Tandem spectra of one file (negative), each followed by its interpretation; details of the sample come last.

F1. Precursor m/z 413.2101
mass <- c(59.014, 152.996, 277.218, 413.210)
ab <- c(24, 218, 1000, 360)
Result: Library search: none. Ranked ion formulas (unconfirmed): C21H34O6P-, score 0.74. Top candidate: [M-H]- of C21H35O6P. If C21H34O6P-: main product ions: 277.218 C18H29O2-, 152.996 C3H6O5P-. Energy setting: 27.5.

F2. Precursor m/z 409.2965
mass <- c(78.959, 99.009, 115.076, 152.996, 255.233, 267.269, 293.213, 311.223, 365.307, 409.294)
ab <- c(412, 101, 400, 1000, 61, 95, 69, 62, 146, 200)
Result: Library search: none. No formula scored well. Losses from the precursor: CO2 to 365.307. Small ions: 115.076 C6H11O2-, 99.009 C4H3O3-. Energy setting: 27.5.

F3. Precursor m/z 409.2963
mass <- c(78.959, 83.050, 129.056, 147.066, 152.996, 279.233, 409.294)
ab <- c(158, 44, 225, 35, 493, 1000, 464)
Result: Ion formula probably C24H41O5-. Estimated probability 0.81. Energy setting: 27.5.
Peak assignments: m/z 409.294 C24H41O5- (precursor); m/z 279.233 C18H31O2-; m/z 129.056 C6H9O3-; m/z 83.050 C5H7O-

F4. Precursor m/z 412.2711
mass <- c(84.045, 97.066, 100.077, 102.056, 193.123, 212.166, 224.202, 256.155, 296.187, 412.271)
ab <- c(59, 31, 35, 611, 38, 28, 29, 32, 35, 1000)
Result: Ion C22H38NO6-, likely [M-H]- of C22H39NO6; structure open. Estimated probability 0.72. Energy setting: 27.5.
Peak assignments: m/z 412.271 C22H38NO6- (precursor); m/z 296.187 C16H26NO4-; m/z 256.155 C13H22NO4-; m/z 224.202 C14H26NO-; m/z 212.166 C12H22NO2-; m/z 193.123 C12H17O2-; m/z 102.056 C4H8NO2-; m/z 100.077 C5H10NO-; m/z 97.066 C6H9O-; m/z 84.045 C4H6NO-

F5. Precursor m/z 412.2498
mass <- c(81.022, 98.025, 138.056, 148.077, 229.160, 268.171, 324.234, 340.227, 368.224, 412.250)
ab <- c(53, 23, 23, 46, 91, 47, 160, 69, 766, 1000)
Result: Likely Coniosetin, CC=CC=CC1C(C)=CC2CC(C)CCC2C1(C)C(O)=C1C(=O)C(C(C)O)N=C1O (C25H35NO4, [M-H]-). Estimated probability 0.83. Energy setting: 27.5.
Peak assignments: m/z 412.250 C25H34NO4- (precursor); m/z 368.224 C23H30NO3- loss of C2H4O; m/z 324.234 C22H30NO- loss of C3H4O3; m/z 268.171 C18H22NO-; m/z 229.160 C16H21O-; m/z 148.077 C9H10NO-
Structure candidates for C25H35NO4 [M-H]-, most likely first: Coniosetin, CC=CC=CC1C(C)=CC2CC(C)CCC2C1(C)C(O)=C1C(=O)C(C(C)O)N=C1O (83%); none of these (17%)

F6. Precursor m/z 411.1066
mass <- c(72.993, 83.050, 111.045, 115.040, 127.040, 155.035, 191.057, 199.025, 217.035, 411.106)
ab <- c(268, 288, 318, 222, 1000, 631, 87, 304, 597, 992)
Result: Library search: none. Ranked ion formulas (unconfirmed): C15H24O11P-, score 0.69. Top candidate: [M-H]- of C15H25O11P. If C15H24O11P-: assigned ions: 217.035 C8H9O7-, 199.025 C8H7O6-, 191.057 C7H11O6-, 155.035 C7H7O4-, 127.040 C6H7O3-, 115.040 C5H7O3-, 111.045 C6H7O2-, 83.050 C5H7O-, 72.993 C2HO3-. Energy setting: 27.5.

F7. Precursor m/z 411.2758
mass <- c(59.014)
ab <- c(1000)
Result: Ion C23H39O6-, likely [M-H]- of C23H40O6; structure open. Estimated probability 0.88. Energy setting: 27.5.
Peak assignments: m/z 59.014 C2H3O2-

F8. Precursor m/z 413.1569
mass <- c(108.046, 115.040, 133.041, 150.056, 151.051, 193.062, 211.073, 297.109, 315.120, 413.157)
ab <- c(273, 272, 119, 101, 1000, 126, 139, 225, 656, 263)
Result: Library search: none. Ranked ion formulas (unconfirmed): C18H25N2O9-, score 0.77. Top candidate: [M-H]- of C18H26N2O9. If C18H25N2O9-: fragment formulas: 315.120 C13H19N2O7-, 297.109 C13H17N2O6-, 211.073 C9H11N2O4-, 193.062 C9H9N2O3-, 151.051 C7H7N2O2-, 150.056 C8H8NO2-, 133.041 C7H5N2O-, 115.040 C5H7O3-, 108.046 C6H6NO-. Energy setting: 27.5.

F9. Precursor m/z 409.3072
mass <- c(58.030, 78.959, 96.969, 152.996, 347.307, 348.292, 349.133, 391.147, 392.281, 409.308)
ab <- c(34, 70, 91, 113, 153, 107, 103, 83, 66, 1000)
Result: Ion C23H41N2O4-, likely [M-H]- of C23H42N2O4; structure open. Energy setting: 27.5.

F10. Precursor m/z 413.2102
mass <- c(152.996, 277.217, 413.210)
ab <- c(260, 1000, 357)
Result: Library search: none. Ranked ion formulas (unconfirmed): C21H34O6P-, score 0.73. Top candidate: [M-H]- of C21H35O6P. If C21H34O6P-: assigned ions: 277.217 C18H29O2-, 152.996 C3H6O5P-. Energy setting: 27.5.

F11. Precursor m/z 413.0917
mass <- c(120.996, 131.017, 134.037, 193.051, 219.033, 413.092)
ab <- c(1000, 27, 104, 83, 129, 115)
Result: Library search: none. Ranked ion formulas (unconfirmed): C18H21O9S-, score 0.28; C19H17N4O5S-, score 0.08. Energy setting: 27.5.

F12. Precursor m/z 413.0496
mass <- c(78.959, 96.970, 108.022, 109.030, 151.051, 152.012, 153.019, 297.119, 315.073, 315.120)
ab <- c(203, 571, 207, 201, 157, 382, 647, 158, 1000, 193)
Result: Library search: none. Ranked ion formulas (unconfirmed): C13H18O13P-, score 0.47. Losses from the precursor: H3PO4 to 315.073. Small ions: 109.030 C6H5O2-. Energy setting: 27.5.

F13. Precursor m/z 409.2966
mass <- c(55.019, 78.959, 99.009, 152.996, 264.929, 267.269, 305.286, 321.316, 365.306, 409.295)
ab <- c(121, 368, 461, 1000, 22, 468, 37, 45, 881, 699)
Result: Ion C24H41O5-, likely [M-H]- of C24H42O5; structure open. Estimated probability 0.93. Energy setting: 27.5.
Peak assignments: m/z 409.295 C24H41O5- (precursor); m/z 365.306 C23H41O3- loss of CO2; m/z 321.316 C22H41O- loss of C2O4; m/z 267.269 C18H35O-; m/z 99.009 C4H3O3-; m/z 55.019 C3H3O-

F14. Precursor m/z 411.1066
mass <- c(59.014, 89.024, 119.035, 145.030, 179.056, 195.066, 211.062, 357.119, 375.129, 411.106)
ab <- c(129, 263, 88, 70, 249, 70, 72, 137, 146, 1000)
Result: Ion formula probably C16H24ClO10-. Estimated probability 0.78. Energy setting: 27.5.
Peak assignments: m/z 411.106 C16H24ClO10- (precursor); m/z 375.129 C16H23O10- loss of HCl; m/z 357.119 C16H21O9- loss of H3ClO; m/z 211.062 C10H11O5-; m/z 195.066 C10H11O4-; m/z 179.056 C6H11O6-; m/z 145.030 C9H5O2-; m/z 119.035 C4H7O4-; m/z 89.024 C3H5O3-; m/z 59.014 C2H3O2-
Structure candidates for C16H24O10 [M+Cl]-, most likely first: Guaiacylglycerol 2-glucoside, COc1cc(C(O)C(CO)OC2OC(CO)C(O)C(O)C2O)ccc1O (20%); Guaiacylglycerol 1-glucoside, COc1cc(C(OC2OC(CO)C(O)C(O)C2O)C(O)CO)ccc1O (4%); CC(O)C1C(OC2OC(CO)C(O)C(O)C2O)OC=C2C(=O)OCCC21 (4%); none of these (72%)

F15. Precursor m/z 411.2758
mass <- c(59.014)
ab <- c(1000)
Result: Ion C23H39O6-, likely [M-H]- of C23H40O6; structure open. Estimated probability 0.85. Energy setting: 27.5.
Peak assignments: m/z 59.014 C2H3O2-

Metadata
Study organism: Coptis chinensis
Instrument: Q Exactive
Project: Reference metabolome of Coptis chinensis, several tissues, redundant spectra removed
